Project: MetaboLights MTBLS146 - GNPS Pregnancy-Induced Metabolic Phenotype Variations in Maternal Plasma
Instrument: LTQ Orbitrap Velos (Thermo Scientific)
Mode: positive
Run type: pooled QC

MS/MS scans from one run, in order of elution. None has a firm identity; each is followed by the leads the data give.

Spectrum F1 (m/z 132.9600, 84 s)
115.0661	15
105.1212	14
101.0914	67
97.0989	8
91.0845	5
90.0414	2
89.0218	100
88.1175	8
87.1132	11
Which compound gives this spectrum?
Reads as inorganic or metal-containing ion. This scan alone may not settle the call. (p = 0.78)

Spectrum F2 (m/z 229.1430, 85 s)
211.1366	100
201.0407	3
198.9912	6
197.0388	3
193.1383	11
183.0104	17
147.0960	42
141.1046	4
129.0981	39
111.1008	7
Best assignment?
Tentative composition C12H21O4+. This scan alone may not settle the call. Much of the strong signal is not assigned to this ion.

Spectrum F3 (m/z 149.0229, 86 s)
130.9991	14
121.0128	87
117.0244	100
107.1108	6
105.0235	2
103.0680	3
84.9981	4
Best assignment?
Tentative composition C8H5O3+. This scan alone may not settle the call. Much of the strong signal is not assigned to this ion.

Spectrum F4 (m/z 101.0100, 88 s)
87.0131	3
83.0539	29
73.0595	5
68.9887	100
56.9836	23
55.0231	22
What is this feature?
Reads as inorganic or metal-containing ion. This scan alone may not settle the call. (p = 0.78)

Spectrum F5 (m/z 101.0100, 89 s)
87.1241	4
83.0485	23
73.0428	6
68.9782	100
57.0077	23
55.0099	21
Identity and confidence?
Reads as inorganic or metal-containing ion. This scan alone may not settle the call. (p = 0.78)

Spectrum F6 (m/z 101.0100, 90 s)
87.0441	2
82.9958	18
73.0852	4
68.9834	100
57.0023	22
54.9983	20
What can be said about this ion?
Reads as inorganic or metal-containing ion. This scan alone may not settle the call. (p = 0.78)

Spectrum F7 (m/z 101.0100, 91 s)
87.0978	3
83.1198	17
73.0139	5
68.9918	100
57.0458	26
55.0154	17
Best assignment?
Reads as inorganic or metal-containing ion. This scan alone may not settle the call. (p = 0.74)

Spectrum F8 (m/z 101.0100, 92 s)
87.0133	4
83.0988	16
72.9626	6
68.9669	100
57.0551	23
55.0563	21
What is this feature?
Reads as inorganic or metal-containing ion. This scan alone may not settle the call. (p = 0.78)

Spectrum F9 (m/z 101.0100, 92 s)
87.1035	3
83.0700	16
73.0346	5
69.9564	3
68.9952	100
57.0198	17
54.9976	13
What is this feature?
Reads as inorganic or metal-containing ion. This scan alone may not settle the call. (p = 0.78)

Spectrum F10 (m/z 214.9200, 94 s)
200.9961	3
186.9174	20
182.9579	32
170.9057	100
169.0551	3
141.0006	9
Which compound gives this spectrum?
Reads as inorganic or metal-containing ion. (p = 0.80)

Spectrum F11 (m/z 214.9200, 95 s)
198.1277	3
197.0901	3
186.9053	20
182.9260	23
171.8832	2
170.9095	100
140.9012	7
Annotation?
Reads as inorganic or metal-containing ion. This scan alone may not settle the call. (p = 0.78)

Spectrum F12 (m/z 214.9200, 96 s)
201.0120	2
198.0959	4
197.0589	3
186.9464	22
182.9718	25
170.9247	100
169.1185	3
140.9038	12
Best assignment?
Reads as inorganic or metal-containing ion. (p = 0.80)

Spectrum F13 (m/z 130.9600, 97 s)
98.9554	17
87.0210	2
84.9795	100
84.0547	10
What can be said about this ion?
Reads as inorganic or metal-containing ion. (p = 0.65)

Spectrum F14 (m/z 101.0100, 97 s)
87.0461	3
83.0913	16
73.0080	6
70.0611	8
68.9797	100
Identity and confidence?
Reads as inorganic or metal-containing ion. This scan alone may not settle the call. (p = 0.78)

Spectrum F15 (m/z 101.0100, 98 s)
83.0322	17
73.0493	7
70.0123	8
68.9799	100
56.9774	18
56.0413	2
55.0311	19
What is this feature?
Reads as inorganic or metal-containing ion. This scan alone may not settle the call. (p = 0.78)
